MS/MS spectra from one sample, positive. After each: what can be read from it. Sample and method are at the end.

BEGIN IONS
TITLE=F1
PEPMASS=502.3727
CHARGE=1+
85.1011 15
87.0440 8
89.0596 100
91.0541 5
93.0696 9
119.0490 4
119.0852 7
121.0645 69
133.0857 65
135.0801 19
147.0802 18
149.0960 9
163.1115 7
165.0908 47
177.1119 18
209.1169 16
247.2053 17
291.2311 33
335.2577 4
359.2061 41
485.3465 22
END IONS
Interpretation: Tentatively CCCCCCCCCc1ccc(OCCOCCOCCOCCOCCOCCO)cc1 or a related isomer (C27H48O7, [M+NH4]+). Likely class: Benzene and substituted derivatives. Retention time: 344 s.
Ranked candidates for C27H48O7 [M+NH4]+: CCCCCCC(C)(C)c1ccc(OCCOCCOCCOCCOCCOCCO)cc1 0.21 | CCCCCCCCCc1ccc(OCCOCCOCCOCCOCCOCCO)cc1 0.14 | other 0.65
Assigned peaks: 485.3465 C27H49O7+ | 359.2061 C18H31O7+ | 247.2053 C17H27O+ | 209.1169 C12H17O3+ | 165.0908 C10H13O2+ | 163.1115 C11H15O+ | 149.0960 C10H13O+ | 147.0802 C10H11O+ | 135.0801 C9H11O+ | 121.0645 C8H9O+ | 119.0852 C9H11+ | 119.0490 C8H7O+ | 93.0696 C7H9+ | 91.0541 C7H7+ | 87.0440 C4H7O2+ | 85.1011 C6H13+

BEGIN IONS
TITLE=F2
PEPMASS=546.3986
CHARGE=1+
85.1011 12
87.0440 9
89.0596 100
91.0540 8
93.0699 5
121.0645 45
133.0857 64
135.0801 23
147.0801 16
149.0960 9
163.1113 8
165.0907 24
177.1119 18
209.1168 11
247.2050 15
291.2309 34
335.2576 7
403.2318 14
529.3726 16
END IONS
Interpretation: Tentatively CCCCCCCCCc1ccc(OCCOCCOCCOCCOCCOCCOCCO)cc1 or a related isomer (C29H52O8, [M+NH4]+). Likely class: Benzene and substituted derivatives. Retention time: 343 s.
Ranked candidates for C29H52O8 [M+NH4]+: CCCCCCCCCc1ccc(OCCOCCOCCOCCOCCOCCOCCO)cc1 0.22 | CCCCCCC(C)(C)c1ccc(OCCOCCOCCOCCOCCOCCOCCO)cc1 0.18 | other 0.60
Assigned peaks: 529.3726 C29H53O8+ | 403.2318 C20H35O8+ | 291.2309 C19H31O2+ | 247.2050 C17H27O+ | 209.1168 C12H17O3+ | 165.0907 C10H13O2+ | 163.1113 C11H15O+ | 149.0960 C10H13O+ | 147.0801 C10H11O+ | 135.0801 C9H11O+ | 121.0645 C8H9O+ | 93.0699 C7H9+ | 91.0540 C7H7+ | 87.0440 C4H7O2+ | 85.1011 C6H13+

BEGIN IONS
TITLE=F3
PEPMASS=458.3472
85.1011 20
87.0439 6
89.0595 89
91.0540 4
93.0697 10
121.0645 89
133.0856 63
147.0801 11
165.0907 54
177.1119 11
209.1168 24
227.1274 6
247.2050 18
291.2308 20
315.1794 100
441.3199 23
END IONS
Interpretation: Tentatively CCCCCCCCCc1ccc(OCCOCCOCCOCCOCCO)cc1 or a related isomer (C25H44O6, [M+NH4]+). Likely class: Benzene and substituted derivatives. Retention time: 333 s.
Ranked candidates for C25H44O6 [M+NH4]+: CCCCCCC(C)(C)c1ccc(OCCOCCOCCOCCOCCO)cc1 0.28 | CCCCCCCCCc1ccc(OCCOCCOCCOCCOCCO)cc1 0.14 | other 0.58
Assigned peaks: 441.3199 C25H45O6+ | 315.1794 C16H27O6+ | 247.2050 C17H27O+ | 227.1274 C12H19O4+ | 209.1168 C12H17O3+ | 165.0907 C10H13O2+ | 147.0801 C10H11O+ | 121.0645 C8H9O+ | 93.0697 C7H9+ | 91.0540 C7H7+ | 87.0439 C4H7O2+ | 85.1011 C6H13+

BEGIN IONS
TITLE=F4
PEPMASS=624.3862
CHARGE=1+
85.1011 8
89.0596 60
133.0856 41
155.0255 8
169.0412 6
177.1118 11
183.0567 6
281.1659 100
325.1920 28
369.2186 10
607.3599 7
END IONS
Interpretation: Candidate ion formulas, none certain: C30H59NO10P+ (score 0.79, explains 95%). Assuming C30H59NO10P+: assigned ions: 607.3599 C30H56O10P+, 325.1920 C18H30O3P+, 177.1118 C8H17O4+, 133.0856 C6H13O3+, 89.0596 C4H9O2+, 85.1011 C6H13+. Retention time: 345 s.

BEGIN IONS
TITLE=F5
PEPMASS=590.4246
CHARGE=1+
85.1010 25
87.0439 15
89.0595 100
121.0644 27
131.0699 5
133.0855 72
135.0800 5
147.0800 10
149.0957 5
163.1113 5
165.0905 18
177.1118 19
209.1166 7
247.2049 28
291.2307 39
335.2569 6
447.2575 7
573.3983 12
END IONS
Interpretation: Tentatively CCCCCCCCCc1ccc(OCCOCCOCCOCCOCCOCCOCCOCCO)cc1 or a related isomer (C31H56O9, [M+NH4]+). Likely class: Phenol ethers. Retention time: 332 s.
Ranked candidates for C31H56O9 [M+NH4]+: CCCCCCCCCc1ccc(OCCOCCOCCOCCOCCOCCOCCOCCO)cc1 0.30 | CCCCCCC(C)(C)c1ccc(OCCOCCOCCOCCOCCOCCOCCOCCO)cc1 0.20 | other 0.50
Assigned peaks: 573.3983 C31H57O9+ | 447.2575 C22H39O9+ | 291.2307 C19H31O2+ | 247.2049 C17H27O+ | 209.1166 C12H17O3+ | 165.0905 C10H13O2+ | 163.1113 C11H15O+ | 149.0957 C10H13O+ | 147.0800 C10H11O+ | 135.0800 C9H11O+ | 131.0699 C6H11O3+ | 121.0644 C8H9O+ | 87.0439 C4H7O2+ | 85.1010 C6H13+

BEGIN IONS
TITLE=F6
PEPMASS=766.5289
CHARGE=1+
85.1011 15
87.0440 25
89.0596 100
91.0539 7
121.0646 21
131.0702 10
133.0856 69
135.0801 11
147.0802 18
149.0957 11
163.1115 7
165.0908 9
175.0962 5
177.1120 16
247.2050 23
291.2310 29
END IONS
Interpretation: Tentatively CCCCCCCCCc1ccc(OCCOCCOCCOCCOCCOCCOCCOCCOCCOCCOCCOCCO)cc1 or a related isomer (C39H72O13, [M+NH4]+). Retention time: 337 s.
Ranked candidates for C39H72O13 [M+NH4]+: CCCCCCCCCc1ccc(OCCOCCOCCOCCOCCOCCOCCOCCOCCOCCOCCOCCO)cc1 0.33 | CCCCCCC(C)(C)c1ccc(OCCOCCOCCOCCOCCOCCOCCOCCOCCOCCOCCOCCO)cc1 0.04 | other 0.63
Assigned peaks: 291.2310 C19H31O2+ | 247.2050 C17H27O+ | 177.1120 C8H17O4+ | 175.0962 C8H15O4+ | 165.0908 C10H13O2+ | 163.1115 C11H15O+ | 149.0957 C10H13O+ | 147.0802 C10H11O+ | 135.0801 C9H11O+ | 133.0856 C6H13O3+ | 131.0702 C6H11O3+ | 121.0646 C8H9O+ | 91.0539 C7H7+ | 89.0596 C4H9O2+ | 87.0440 C4H7O2+ | 85.1011 C6H13+

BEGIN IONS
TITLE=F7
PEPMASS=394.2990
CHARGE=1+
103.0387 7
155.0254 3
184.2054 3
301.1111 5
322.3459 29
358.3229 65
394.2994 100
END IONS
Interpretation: Precursor loses HCl to 358.3229. Low-mass fragments fit 103.0387 C4H7O3+. Retention time: 336 s.

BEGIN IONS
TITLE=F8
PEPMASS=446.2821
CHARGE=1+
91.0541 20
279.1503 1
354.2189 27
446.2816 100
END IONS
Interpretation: [M]+ of C27H41ClNO2; best candidate, uncertain: Strepthonium A, CC(C)(C)CC(C)(C)c1ccc(OCCOCC[N+](C)(C)Cc2ccccc2)c(Cl)c1. Likely class: Benzene and substituted derivatives. Retention time: 335 s.
Ranked candidates for C27H41ClNO2 [M]+: Strepthonium A, CC(C)(C)CC(C)(C)c1ccc(OCCOCC[N+](C)(C)Cc2ccccc2)c(Cl)c1 0.65 | other 0.35
Assigned peaks: 446.2816 C27H41ClNO2+ (precursor) | 354.2189 C20H33ClNO2+ | 279.1503 C17H24ClO+ | 91.0541 C7H7+

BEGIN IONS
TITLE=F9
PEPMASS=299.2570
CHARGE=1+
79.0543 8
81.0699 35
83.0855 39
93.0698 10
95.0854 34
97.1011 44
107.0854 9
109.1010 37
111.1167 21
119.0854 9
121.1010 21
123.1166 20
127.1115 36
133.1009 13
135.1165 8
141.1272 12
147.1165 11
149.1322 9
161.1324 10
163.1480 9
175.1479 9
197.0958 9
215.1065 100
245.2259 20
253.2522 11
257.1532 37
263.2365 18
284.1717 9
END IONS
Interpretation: Likely formula C18H34O3 ([M+H]+, ion C18H35O3+). Retention time: 346 s.
Assigned peaks: 263.2365 C18H31O+ | 253.2522 C17H33O+ | 245.2259 C18H29+ | 163.1480 C12H19+ | 161.1324 C12H17+ | 149.1322 C11H17+ | 147.1165 C11H15+ | 141.1272 C9H17O+ | 135.1165 C10H15+ | 133.1009 C10H13+ | 127.1115 C8H15O+ | 123.1166 C9H15+ | 121.1010 C9H13+ | 119.0854 C9H11+ | 111.1167 C8H15+ | 109.1010 C8H13+ | 107.0854 C8H11+ | 97.1011 C7H13+ | 95.0854 C7H11+ | 93.0698 C7H9+ | 83.0855 C6H11+ | 81.0699 C6H9+ | 79.0543 C6H7+

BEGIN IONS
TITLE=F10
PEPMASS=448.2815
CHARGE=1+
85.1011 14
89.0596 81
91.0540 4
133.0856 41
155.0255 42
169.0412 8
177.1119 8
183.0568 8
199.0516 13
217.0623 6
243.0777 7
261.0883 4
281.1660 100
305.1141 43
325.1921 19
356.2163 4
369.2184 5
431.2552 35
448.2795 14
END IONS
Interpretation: Likely formula C23H39ClO5 ([M+NH4]+, ion C23H43ClNO5+). Retention time: 346 s.
Assigned peaks: 448.2795 C23H43ClNO5+ (precursor) | 431.2552 C23H40ClO5+ | 369.2184 C21H34ClO3+ | 305.1141 C14H22ClO5+ | 261.0883 C12H18ClO4+ | 243.0777 C12H16ClO3+ | 217.0623 C10H14ClO3+ | 199.0516 C10H12ClO2+ | 183.0568 C10H12ClO+ | 169.0412 C9H10ClO+ | 155.0255 C8H8ClO+ | 91.0540 C7H7+ | 85.1011 C6H13+

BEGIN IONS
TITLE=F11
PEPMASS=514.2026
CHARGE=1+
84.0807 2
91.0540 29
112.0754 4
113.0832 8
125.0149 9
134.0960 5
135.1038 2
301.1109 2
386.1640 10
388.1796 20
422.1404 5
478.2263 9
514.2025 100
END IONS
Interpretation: Best ion formula, uncertain: C25H33NNaO9+. This ion alone may not settle the call. Retention time: 331 s.
Assigned peaks: 514.2025 C25H33NNaO9+ (precursor) | 422.1404 C18H25NNaO9+ | 134.0960 C9H12N+ | 112.0754 C6H10NO+ | 91.0540 C7H7+ | 84.0807 C5H10N+

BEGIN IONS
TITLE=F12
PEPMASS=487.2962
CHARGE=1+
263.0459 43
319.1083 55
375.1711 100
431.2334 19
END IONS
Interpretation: [M+H]+ of C29H43O4P; best candidate, uncertain: CC(C)(C)c1cc2c(c(C(C)(C)C)c1)OP(=O)(O)Oc1c(cc(C(C)(C)C)cc1C(C)(C)C)C2. Likely class: Organic phosphoric acids and derivatives. Retention time: 349 s.
Ranked candidates for C29H43O4P [M+H]+: CC(C)(C)c1cc2c(c(C(C)(C)C)c1)OP(=O)(O)Oc1c(cc(C(C)(C)C)cc1C(C)(C)C)C2 0.54 | CC(C)(C)c1ccc2c(C(C)(C)C)c1Cc1c(C(C)(C)C)ccc(c1C(C)(C)C)OP(=O)(O)O2 0.04 | COP1(=O)Oc2c(cc(C(C)(C)C)cc2C(C)(C)C)-c2cc(C(C)(C)C)cc(C(C)(C)C)c2O1 0.04 | CC(C)(C)c1cc2c(c(C(C)(C)C)c1)Cc1c(cc(C(C)(C)C)cc1C(C)(C)C)OP(=O)(O)O2 0.04 | other 0.34
Assigned peaks: 431.2334 C25H36O4P+ | 375.1711 C21H28O4P+ | 319.1083 C17H20O4P+ | 263.0459 C13H12O4P+

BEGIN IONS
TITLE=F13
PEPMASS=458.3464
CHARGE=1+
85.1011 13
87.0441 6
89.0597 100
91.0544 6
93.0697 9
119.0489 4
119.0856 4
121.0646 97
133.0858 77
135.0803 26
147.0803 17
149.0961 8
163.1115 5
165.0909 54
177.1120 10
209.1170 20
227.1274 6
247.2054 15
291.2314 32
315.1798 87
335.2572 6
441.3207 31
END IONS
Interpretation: Tentatively CCCCCCCCCc1ccc(OCCOCCOCCOCCOCCO)cc1 or a related isomer (C25H44O6, [M+NH4]+). Retention time: 345 s.
Ranked candidates for C25H44O6 [M+NH4]+: CCCCCCC(C)(C)c1ccc(OCCOCCOCCOCCOCCO)cc1 0.28 | CCCCCCCCCc1ccc(OCCOCCOCCOCCOCCO)cc1 0.14 | other 0.58
Assigned peaks: 441.3207 C25H45O6+ | 315.1798 C16H27O6+ | 247.2054 C17H27O+ | 227.1274 C12H19O4+ | 209.1170 C12H17O3+ | 165.0909 C10H13O2+ | 163.1115 C11H15O+ | 149.0961 C10H13O+ | 147.0803 C10H11O+ | 135.0803 C9H11O+ | 121.0646 C8H9O+ | 119.0856 C9H11+ | 119.0489 C8H7O+ | 93.0697 C7H9+ | 91.0544 C7H7+ | 87.0441 C4H7O2+ | 85.1011 C6H13+

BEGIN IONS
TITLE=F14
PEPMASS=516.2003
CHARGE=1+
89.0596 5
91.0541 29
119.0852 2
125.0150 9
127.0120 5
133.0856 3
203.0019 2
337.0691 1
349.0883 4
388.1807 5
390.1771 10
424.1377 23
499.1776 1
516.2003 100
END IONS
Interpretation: Low-mass fragments fit 133.0856 C6H13O3+, 119.0852 C9H11+, 91.0541 C7H7+, 89.0596 C4H9O2+. Commonly read as 91.0541 (benzyl or tropylium), 89.0596 (polyethylene glycol unit), though other structures fit. Retention time: 343 s.

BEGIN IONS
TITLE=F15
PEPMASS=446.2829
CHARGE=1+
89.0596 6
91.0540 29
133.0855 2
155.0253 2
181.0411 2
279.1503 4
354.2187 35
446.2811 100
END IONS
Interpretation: [M]+ of C27H41ClNO2; best candidate, uncertain: Strepthonium A, CC(C)(C)CC(C)(C)c1ccc(OCCOCC[N+](C)(C)Cc2ccccc2)c(Cl)c1. Likely class: Benzene and substituted derivatives. Retention time: 342 s.
Ranked candidates for C27H41ClNO2 [M]+: Strepthonium A, CC(C)(C)CC(C)(C)c1ccc(OCCOCC[N+](C)(C)Cc2ccccc2)c(Cl)c1 0.61 | other 0.39
Assigned peaks: 446.2811 C27H41ClNO2+ (precursor) | 354.2187 C20H33ClNO2+ | 279.1503 C17H24ClO+ | 181.0411 C10H10ClO+ | 155.0253 C8H8ClO+ | 91.0540 C7H7+

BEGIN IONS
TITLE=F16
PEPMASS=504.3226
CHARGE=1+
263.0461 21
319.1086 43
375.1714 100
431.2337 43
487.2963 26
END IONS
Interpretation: [M+NH4]+ of C29H43O4P; best candidate, uncertain: CC(C)(C)c1cc2c(c(C(C)(C)C)c1)OP(=O)(O)Oc1c(cc(C(C)(C)C)cc1C(C)(C)C)C2. Retention time: 349 s.
Ranked candidates for C29H43O4P [M+NH4]+: CC(C)(C)c1cc2c(c(C(C)(C)C)c1)OP(=O)(O)Oc1c(cc(C(C)(C)C)cc1C(C)(C)C)C2 0.63 | other 0.37
Assigned peaks: 487.2963 C29H44O4P+ | 431.2337 C25H36O4P+ | 375.1714 C21H28O4P+ | 319.1086 C17H20O4P+ | 263.0461 C13H12O4P+

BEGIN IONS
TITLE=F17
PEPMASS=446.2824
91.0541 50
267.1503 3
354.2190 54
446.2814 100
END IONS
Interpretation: [M]+ of C27H41ClNO2; best candidate, uncertain: Strepthonium A, CC(C)(C)CC(C)(C)c1ccc(OCCOCC[N+](C)(C)Cc2ccccc2)c(Cl)c1. Likely class: Benzene and substituted derivatives. Retention time: 348 s.
Ranked candidates for C27H41ClNO2 [M]+: Strepthonium A, CC(C)(C)CC(C)(C)c1ccc(OCCOCC[N+](C)(C)Cc2ccccc2)c(Cl)c1 0.65 | other 0.35
Assigned peaks: 446.2814 C27H41ClNO2+ (precursor) | 354.2190 C20H33ClNO2+ | 267.1503 C16H24ClO+ | 91.0541 C7H7+

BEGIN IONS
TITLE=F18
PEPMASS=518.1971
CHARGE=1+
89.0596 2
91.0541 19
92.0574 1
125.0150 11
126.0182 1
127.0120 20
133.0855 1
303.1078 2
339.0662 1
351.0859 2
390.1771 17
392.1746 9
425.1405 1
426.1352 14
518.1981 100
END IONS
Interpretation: Low-mass fragments fit 133.0855 C6H13O3+, 91.0541 C7H7+, 89.0596 C4H9O2+. Commonly read as 91.0541 (benzyl or tropylium), though other structures fit. Retention time: 339 s.

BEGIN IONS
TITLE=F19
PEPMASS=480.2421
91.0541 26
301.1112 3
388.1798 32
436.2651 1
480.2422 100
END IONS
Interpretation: Candidate ion formulas, none certain: C21H38NO11+ (score 0.88, explains 89%). Assuming C21H38NO11+: fragment formulas: 388.1798 C14H30NO11+, 301.1112 C10H21O10+, 91.0541 C7H7+. Retention time: 344 s.

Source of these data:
Organism or sample type: Homo sapiens
Mass spectrometer: Q Exactive
This injection: clinical group: no disease reported; extract: methanol-water (1:1); material: tooth powder; method: C18 reverse phase, ESI positive, Q Exactive
Data set: phase2 1000 teeth
Keywords: Teeth, Stains
MassIVE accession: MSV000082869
